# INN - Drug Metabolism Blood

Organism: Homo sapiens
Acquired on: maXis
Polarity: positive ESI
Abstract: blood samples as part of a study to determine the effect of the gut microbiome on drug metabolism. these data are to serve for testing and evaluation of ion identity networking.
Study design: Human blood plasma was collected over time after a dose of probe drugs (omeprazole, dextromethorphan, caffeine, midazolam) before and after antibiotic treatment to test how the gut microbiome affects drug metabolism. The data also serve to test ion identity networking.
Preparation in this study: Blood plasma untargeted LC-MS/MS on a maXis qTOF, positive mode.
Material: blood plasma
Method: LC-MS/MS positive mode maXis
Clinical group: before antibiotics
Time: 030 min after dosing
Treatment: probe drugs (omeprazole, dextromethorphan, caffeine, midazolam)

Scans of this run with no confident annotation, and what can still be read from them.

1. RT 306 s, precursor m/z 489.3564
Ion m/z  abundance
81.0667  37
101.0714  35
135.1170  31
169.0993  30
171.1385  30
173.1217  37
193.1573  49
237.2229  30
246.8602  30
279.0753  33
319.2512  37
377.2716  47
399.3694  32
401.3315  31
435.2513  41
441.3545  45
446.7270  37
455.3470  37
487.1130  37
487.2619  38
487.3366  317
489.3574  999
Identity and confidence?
Ion formula C30H49O5+; adduct and structure open. A better scan would help confirm this.

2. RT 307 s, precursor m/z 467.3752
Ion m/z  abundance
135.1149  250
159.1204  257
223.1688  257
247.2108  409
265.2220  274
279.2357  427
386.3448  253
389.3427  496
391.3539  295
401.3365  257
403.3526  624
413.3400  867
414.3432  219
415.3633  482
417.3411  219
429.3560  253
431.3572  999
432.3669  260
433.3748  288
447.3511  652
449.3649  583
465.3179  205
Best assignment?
Ion formula probably C28H51O5+. A better scan would help confirm this.

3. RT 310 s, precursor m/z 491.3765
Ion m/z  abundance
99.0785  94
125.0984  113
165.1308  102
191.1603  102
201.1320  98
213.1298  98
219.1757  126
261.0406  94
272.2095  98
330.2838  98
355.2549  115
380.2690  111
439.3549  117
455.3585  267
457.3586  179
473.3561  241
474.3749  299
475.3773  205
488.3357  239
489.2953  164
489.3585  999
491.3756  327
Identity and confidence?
Ion formula probably C30H51O5+. A better scan would help confirm this.

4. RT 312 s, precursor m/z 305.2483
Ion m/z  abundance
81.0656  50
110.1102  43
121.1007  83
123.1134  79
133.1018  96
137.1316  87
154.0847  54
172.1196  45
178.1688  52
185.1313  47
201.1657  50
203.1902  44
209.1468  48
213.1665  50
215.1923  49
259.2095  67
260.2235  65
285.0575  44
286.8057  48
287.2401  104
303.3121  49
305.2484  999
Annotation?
Ion formula probably C20H33O2+.

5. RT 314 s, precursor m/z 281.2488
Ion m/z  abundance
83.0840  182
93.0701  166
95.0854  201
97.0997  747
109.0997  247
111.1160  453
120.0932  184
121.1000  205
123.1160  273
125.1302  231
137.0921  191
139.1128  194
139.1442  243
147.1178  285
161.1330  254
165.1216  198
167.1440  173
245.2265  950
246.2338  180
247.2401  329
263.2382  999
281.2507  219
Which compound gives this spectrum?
Ion C18H33O2+, likely [M+H]+ of C18H32O2; structure open. Confidence 0.82.
Candidates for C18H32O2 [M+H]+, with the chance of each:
  13% 18-methyl-1-oxacyclooctadec-10-en-2-one, CC1CCCCCCC=CCCCCCCCC(=O)O1
  87% other
Fragment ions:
  m/z 281.2507 C18H33O2+ (precursor)
  m/z 263.2382 C18H31O+
  m/z 245.2265 C18H29+
  m/z 167.1440 C11H19O+
  m/z 147.1178 C11H15+
  m/z 139.1128 C9H15O+
  m/z 123.1160 C9H15+
  m/z 121.1000 C9H13+
  m/z 111.1160 C8H15+
  m/z 109.0997 C8H13+
  m/z 97.0997 C7H13+
  m/z 95.0854 C7H11+
  m/z 93.0701 C7H9+
  m/z 83.0840 C6H11+

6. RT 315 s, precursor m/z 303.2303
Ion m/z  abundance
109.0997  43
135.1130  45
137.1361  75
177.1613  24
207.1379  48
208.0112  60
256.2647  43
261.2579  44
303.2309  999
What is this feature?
Ion formula C18H32NaO2+; adduct and structure open. Another ion of the same compound would help confirm this.

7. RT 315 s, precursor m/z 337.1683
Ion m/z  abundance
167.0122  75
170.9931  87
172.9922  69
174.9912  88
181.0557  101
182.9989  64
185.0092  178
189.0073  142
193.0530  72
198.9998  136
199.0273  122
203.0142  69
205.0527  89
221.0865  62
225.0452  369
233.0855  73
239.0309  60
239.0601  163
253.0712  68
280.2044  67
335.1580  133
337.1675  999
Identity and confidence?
Formula candidates: C15H29O6S+, score 0.13.

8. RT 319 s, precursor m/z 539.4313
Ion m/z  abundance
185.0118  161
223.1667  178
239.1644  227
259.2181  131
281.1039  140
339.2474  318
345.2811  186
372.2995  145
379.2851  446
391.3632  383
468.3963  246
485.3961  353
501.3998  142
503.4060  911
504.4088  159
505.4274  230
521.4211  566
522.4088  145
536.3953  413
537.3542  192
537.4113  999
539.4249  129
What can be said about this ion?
Ion formula probably C32H59O6+. A better scan would help confirm this.
